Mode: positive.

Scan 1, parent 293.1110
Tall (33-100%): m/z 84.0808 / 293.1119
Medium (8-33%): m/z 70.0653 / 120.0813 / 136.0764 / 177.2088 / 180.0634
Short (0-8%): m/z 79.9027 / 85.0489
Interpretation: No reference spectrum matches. No formula scored well. Low-mass fragments fit 120.0813 C8H10N+, 84.0808 C5H10N+, 70.0653 C4H8N+. Often a marker: 120.0813 (phenylalanine immonium), 84.0808 (lysine or pipecolate immonium), 70.0653 (proline immonium); isomers are possible. RT = 0.5 min

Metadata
Sample origin: Rattus
MS platform: Q Exactive
Preparation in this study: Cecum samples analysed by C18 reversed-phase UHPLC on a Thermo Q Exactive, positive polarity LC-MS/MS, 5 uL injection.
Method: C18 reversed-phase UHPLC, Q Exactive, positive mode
Material: cecum
Study: SEED - Rat Cecum
Tags: SEED, CMI, rat, cecum
